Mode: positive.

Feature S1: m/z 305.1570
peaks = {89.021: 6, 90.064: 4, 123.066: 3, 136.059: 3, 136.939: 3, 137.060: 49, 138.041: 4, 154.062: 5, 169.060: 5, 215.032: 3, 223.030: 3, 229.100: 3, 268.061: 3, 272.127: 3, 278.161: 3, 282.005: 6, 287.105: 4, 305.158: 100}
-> Small ions: 169.060 C7H9N2O3+, 123.066 C5H7N4+. RT = 108 s

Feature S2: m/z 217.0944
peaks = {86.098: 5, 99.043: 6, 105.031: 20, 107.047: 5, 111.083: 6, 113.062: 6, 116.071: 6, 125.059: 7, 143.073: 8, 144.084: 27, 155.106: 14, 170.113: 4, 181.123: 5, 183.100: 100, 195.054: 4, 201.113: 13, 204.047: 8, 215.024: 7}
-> Small ions: 125.059 C7H9O2+. RT = 94 s

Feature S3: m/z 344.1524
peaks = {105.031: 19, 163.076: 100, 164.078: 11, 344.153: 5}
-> Ranked ion formulas (unconfirmed): C19H23ClN3O+ (score 0.25, explains 42%). RT = 90 s

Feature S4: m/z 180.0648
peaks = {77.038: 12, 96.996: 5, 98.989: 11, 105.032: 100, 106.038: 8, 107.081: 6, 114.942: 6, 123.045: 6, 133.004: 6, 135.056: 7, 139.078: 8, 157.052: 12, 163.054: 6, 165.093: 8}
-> Tentative composition C9H10NO3+. A better scan would help confirm this. Much of the strong signal is not assigned to this ion. RT = 91 s

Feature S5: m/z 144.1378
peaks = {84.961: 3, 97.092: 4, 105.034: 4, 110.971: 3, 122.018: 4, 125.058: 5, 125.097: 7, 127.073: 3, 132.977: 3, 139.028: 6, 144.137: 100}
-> Tentative composition C8H18NO+. A better scan would help confirm this. RT = 87 s

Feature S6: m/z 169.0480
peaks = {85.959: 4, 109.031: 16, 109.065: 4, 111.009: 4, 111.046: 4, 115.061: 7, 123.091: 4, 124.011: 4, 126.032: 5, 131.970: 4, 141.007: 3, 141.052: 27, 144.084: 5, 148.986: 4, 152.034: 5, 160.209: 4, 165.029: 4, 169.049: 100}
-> Neutral losses: CO to 141.052. Small ions: 109.065 C7H9O+. RT = 98 s

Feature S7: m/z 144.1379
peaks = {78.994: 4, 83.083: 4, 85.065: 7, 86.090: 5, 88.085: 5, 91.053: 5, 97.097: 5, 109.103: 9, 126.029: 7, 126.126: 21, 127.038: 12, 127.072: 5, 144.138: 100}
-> Composition C8H18NO+; not identified further. A better scan would help confirm this. RT = 86 s

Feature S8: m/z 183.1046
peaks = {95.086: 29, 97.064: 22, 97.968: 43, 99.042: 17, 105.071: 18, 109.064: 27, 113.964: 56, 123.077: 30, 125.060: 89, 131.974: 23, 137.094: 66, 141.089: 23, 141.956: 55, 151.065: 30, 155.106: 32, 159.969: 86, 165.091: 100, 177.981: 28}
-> Unknown. RT = 84 s

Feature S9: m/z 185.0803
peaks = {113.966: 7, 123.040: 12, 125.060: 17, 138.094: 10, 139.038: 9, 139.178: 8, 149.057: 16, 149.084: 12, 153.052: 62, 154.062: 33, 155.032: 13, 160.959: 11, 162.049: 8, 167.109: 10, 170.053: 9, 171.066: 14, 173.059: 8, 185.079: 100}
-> Composition C9H13O4+; not identified further. A better scan would help confirm this. RT = 105 s

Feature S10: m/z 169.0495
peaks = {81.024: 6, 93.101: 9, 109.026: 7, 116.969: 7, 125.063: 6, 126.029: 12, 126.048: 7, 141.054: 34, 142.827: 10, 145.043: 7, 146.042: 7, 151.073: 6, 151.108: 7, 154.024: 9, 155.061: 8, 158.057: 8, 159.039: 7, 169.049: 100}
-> Likely formula C8H8O4 ([M+H]+, ion C8H9O4+). RT = 96 s

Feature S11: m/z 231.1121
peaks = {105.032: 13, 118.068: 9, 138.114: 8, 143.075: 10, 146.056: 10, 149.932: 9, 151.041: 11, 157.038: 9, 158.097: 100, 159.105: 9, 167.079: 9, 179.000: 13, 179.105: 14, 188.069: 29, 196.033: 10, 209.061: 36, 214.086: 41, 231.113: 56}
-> Tentative composition C13H15N2O2+. RT = 105 s

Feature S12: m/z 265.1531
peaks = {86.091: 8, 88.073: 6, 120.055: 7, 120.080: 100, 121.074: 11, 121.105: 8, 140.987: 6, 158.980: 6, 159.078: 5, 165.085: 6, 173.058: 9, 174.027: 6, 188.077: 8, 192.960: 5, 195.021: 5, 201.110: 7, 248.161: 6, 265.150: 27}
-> Small ions: 120.080 C8H10N+. Possible markers: 120.080 (phenylalanine immonium). RT = 95 s

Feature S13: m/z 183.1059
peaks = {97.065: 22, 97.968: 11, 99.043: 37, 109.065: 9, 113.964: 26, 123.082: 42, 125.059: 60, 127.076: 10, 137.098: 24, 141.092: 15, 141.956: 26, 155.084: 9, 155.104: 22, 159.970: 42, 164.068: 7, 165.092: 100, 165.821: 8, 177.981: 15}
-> Reads as inorganic or metal-containing ion. A better scan would help confirm this. (p = 0.78). RT = 100 s

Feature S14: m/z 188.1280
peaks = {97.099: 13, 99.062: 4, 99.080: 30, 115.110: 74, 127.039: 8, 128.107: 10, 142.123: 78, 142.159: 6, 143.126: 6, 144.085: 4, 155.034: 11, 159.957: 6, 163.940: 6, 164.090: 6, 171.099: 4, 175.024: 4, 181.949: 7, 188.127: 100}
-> Composition C9H18NO3+; not identified further. A better scan would help confirm this. RT = 100 s

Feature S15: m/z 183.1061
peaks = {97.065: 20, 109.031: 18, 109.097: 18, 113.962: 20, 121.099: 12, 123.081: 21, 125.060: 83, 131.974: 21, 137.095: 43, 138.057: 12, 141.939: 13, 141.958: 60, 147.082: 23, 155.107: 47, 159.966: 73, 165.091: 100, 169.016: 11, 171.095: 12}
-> Reads as inorganic or metal-containing ion. A better scan would help confirm this. (p = 0.78). RT = 82 s

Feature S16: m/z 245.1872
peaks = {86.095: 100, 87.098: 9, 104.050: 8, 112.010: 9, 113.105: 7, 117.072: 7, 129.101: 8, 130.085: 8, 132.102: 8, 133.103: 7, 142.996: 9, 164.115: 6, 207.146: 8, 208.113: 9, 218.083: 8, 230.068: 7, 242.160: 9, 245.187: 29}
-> Small ions: 132.102 C6H14NO2+, 129.101 C6H13N2O+. RT = 94 s

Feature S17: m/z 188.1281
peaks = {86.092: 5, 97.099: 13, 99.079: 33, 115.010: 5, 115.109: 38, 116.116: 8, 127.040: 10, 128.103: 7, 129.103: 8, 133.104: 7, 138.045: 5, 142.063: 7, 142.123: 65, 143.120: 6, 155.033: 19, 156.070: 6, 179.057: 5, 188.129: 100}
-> Tentative composition C9H18NO3+. RT = 99 s

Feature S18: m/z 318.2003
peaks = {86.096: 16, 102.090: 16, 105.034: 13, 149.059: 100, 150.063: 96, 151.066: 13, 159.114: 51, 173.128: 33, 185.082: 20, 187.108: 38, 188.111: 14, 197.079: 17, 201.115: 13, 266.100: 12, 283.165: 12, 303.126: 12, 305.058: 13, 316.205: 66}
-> Small ions: 173.128 C8H17N2O2+, 86.096 C5H12N+. Possible markers: 86.096 (leucine or isoleucine immonium). RT = 113 s

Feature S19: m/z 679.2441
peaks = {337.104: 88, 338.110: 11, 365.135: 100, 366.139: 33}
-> Likely formula C35H34N8O5S ([M+H]+, ion C35H35N8O5S+). A better scan would help confirm this. (p = 0.76). RT = 82 s.
Structure candidates for C35H34N8O5S [M+H]+, most likely first: [C-]#[N+]C(=Cc1cc2c(s1)-c1ccc(N(C)CCOC(=O)NCc3ccc(COc4nc(N)nc5nc[nH]c45)cc3)cc1C2(C)C)C(=O)OC: 0.22; COC(=O)C(C#N)=Cc1cc2c(s1)-c1ccc(N(C)CCOC(=O)NCc3ccc(COc4nc(N)nc5nc[nH]c45)cc3)cc1C2(C)C: 0.08; something else: 0.70

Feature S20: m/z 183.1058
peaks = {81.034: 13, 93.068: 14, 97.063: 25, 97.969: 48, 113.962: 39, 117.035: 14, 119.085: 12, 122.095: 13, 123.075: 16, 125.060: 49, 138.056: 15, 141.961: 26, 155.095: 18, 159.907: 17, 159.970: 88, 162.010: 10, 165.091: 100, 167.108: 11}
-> Reads as inorganic or metal-containing ion. A better scan would help confirm this. (p = 0.78). RT = 81 s

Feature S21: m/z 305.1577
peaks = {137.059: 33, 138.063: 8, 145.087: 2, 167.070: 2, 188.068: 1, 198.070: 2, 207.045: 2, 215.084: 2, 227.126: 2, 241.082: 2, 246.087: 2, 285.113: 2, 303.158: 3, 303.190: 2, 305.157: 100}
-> [M+Na]+ of C12H26O7; best candidate, uncertain: Hexaethylene glycol, OCCOCCOCCOCCOCCOCCO. Another ion of the same compound would help confirm this. (p = 0.50). RT = 110 s.
Annotated peaks: 137.059: C8H9O2+; 167.070: C9H11O3+; 227.126: C12H19O4+ loss of H7NaO3; 305.157: precursor

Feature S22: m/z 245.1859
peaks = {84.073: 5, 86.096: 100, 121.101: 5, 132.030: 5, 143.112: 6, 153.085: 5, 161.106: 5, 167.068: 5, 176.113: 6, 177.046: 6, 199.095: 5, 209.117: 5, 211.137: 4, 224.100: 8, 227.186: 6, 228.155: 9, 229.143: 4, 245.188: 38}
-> Likely formula C12H24N2O3 ([M+H]+, ion C12H25N2O3+). Class: Carboxylic acids and derivatives. (p = 0.81). RT = 96 s.
Annotated peaks: 86.096: C5H12N+; 121.101: C9H13+
Structure candidates for C12H24N2O3 [M+H]+, most likely first: H-Leu-Ile-OH, CCC(C)C(NC(=O)C(N)CC(C)C)C(=O)O: 0.05; Leucylleucine, CC(C)CC(N)C(=O)NC(CC(C)C)C(=O)O: 0.05; NCCCCCNC(=O)CCCCCC(=O)O (in silico): 0.04; something else: 0.86

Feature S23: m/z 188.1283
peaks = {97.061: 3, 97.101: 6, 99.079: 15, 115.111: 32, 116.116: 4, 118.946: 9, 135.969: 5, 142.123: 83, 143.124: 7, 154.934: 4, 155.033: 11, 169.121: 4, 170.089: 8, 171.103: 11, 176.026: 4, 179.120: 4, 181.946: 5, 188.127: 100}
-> Composition C9H18NO3+; not identified further. RT = 101 s

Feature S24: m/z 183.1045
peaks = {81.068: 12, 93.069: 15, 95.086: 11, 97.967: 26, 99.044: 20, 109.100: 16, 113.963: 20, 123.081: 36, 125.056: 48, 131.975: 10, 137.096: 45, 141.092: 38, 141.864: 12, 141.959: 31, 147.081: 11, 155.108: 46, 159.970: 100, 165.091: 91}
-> Neutral losses: C2H2O to 141.092. RT = 85 s

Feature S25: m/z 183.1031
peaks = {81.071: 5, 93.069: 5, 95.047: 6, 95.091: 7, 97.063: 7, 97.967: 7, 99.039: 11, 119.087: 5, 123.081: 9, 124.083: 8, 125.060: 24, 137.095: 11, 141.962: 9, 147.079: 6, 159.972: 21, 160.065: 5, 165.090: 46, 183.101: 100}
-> Neutral losses: C2H4O2 to 123.081, CH2O2 + H2O to 119.087. RT = 99 s

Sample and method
Organism: Homo sapiens
Acquired on: maXis
Material: feces
Data set: Danone fermentation study
